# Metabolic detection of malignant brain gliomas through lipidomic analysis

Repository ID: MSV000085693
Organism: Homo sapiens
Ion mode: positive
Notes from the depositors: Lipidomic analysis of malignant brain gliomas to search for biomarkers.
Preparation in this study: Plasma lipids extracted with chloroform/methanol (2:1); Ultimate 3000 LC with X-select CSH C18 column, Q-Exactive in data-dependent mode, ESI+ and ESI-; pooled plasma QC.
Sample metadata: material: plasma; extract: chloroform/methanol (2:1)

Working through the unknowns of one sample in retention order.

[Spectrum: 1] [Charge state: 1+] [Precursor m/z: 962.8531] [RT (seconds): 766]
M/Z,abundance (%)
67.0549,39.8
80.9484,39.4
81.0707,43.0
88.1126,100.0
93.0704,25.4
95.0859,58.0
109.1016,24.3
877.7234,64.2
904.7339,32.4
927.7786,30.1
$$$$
Low-mass fragments fit 109.1016 C8H13+, 95.0859 C7H11+, 93.0704 C7H9+, 88.1126 C5H14N+, 81.0707 C6H9+, 67.0549 C5H7+.

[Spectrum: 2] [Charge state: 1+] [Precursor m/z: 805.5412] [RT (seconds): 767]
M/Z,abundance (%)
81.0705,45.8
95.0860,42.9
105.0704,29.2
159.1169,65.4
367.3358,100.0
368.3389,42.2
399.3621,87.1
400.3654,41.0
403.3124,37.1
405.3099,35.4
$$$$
Low-mass fragments fit 159.1169 C12H15+, 105.0704 C8H9+, 95.0860 C7H11+, 81.0705 C6H9+.

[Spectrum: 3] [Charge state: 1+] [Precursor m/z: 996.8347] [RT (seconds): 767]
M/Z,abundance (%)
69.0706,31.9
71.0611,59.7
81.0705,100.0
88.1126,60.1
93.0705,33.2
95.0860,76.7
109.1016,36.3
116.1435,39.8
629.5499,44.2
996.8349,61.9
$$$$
Low-mass fragments fit 116.1435 C7H18N+, 109.1016 C8H13+, 95.0860 C7H11+, 93.0705 C7H9+, 88.1126 C5H14N+, 81.0705 C6H9+, 71.0611 C3H7N2+, 69.0706 C5H9+.

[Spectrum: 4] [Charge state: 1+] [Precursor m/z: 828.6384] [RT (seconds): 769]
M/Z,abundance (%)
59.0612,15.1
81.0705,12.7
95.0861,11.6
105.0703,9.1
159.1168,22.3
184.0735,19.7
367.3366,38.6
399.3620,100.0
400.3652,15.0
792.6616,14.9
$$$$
Neutral losses: HCl to 792.6616. Low-mass fragments fit 159.1168 C12H15+, 105.0703 C8H9+, 95.0861 C7H11+, 81.0705 C6H9+, 59.0612 C2H7N2+.

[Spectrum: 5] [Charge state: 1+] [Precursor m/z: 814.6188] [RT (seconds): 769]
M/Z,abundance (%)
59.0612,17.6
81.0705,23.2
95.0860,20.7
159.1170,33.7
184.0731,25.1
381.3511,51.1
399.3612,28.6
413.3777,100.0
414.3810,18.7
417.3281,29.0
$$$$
Low-mass fragments fit 159.1170 C12H15+, 95.0860 C7H11+, 81.0705 C6H9+, 59.0612 C2H7N2+.

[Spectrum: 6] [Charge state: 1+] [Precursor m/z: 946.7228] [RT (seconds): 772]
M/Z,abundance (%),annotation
67.0549,63.2,C5H7+
81.0705,93.8,C6H9+
83.0862,47.1,C6H11+
88.1126,94.5,C5H14N+
95.0860,100.0,C7H11+
109.1015,45.1,C8H13+
577.5202,41.7,C37H69O4+
579.5328,41.7,C37H71O4+
647.4382,46.7,C34H63O11+
673.4515,57.5,C36H65O11+
$$$$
Tentative composition C52H100NO13+. The call may need more than this one scan. (p = 0.51)

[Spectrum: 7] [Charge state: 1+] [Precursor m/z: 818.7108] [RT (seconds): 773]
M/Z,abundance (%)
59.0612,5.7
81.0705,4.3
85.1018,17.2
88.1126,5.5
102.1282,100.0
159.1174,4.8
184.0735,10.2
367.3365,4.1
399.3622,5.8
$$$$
Low-mass fragments fit 102.1282 C6H16N+, 88.1126 C5H14N+, 85.1018 C6H13+, 59.0612 C2H7N2+.

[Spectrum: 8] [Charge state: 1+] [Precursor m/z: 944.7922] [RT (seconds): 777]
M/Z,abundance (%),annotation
67.0549,6.3,C5H7+
71.0862,6.0,C5H11+
81.0705,10.5,C6H9+
83.0861,5.8,C6H11+
88.1126,100.0,C5H14N+
95.0860,11.6,C7H11+
109.1015,5.8,C8H13+
579.5342,11.2,
643.5056,11.5,
671.5398,12.7,
$$$$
Tentative composition C56H107NNaO8+. Another ion of the same compound would help confirm this. (p = 0.59)

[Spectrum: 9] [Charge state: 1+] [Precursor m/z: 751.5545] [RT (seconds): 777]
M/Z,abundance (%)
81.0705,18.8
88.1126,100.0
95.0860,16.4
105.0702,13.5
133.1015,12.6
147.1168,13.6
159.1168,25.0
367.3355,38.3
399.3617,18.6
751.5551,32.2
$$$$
Low-mass fragments fit 159.1168 C12H15+, 147.1168 C11H15+, 133.1015 C10H13+, 105.0702 C8H9+, 95.0860 C7H11+, 88.1126 C5H14N+, 81.0705 C6H9+.

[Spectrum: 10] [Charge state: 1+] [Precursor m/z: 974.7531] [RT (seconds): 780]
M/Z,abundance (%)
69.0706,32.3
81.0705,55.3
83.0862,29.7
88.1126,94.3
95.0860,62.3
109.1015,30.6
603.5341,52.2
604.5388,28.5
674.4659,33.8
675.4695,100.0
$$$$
Low-mass fragments fit 109.1015 C8H13+, 95.0860 C7H11+, 88.1126 C5H14N+, 83.0862 C6H11+, 81.0705 C6H9+, 69.0706 C5H9+.

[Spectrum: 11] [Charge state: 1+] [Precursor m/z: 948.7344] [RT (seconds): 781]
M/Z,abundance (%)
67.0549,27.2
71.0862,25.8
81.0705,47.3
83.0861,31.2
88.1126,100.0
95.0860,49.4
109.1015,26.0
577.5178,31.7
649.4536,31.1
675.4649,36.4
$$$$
Low-mass fragments fit 109.1015 C8H13+, 95.0860 C7H11+, 88.1126 C5H14N+, 83.0861 C6H11+, 81.0705 C6H9+, 71.0862 C5H11+, 67.0549 C5H7+.

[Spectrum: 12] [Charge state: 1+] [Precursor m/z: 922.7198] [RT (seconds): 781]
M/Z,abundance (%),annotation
71.0862,26.3,C5H11+
81.0705,32.6,C6H9+
88.1126,29.6,C5H14N+
95.0860,39.5,C7H11+
109.1016,20.0,C8H13+
551.5036,53.0,C35H67O4+
552.5063,23.3,
648.4595,29.1,C36H67KNO6+
649.4540,100.0,
650.4560,22.5,
$$$$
Tentative composition C56H101KNO6+. Another ion of the same compound would help confirm this. (p = 0.63)

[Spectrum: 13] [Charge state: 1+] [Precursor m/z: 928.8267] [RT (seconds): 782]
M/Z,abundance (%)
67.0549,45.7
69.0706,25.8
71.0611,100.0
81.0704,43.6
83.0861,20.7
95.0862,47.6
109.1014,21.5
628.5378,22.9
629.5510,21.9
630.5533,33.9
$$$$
Tentative composition C59H108NO6+. The selected precursor is its M+2 isotope peak. (p = 0.78)

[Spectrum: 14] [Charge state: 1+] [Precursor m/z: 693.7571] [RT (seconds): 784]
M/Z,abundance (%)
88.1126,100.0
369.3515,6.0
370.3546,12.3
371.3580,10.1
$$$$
Low-mass fragments fit 88.1126 C5H14N+. Formula candidates: C46H97N2O+ (75% of fragment height).

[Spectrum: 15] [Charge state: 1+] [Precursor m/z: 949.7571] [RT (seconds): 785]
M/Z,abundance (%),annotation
67.0550,27.7,C5H7+
69.0706,21.0,C5H9+
71.0863,22.9,C5H11+
81.0705,38.7,C6H9+
88.1127,34.6,
95.0860,45.2,C7H11+
109.1016,24.4,C8H13+
913.7827,57.0,
914.7844,24.2,
949.7585,100.0,C59H106KO6+ (precursor)
$$$$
Tentative composition C59H106KO6+. Class: Glycerolipids. Another ion of the same compound would help confirm this. (p = 0.86)
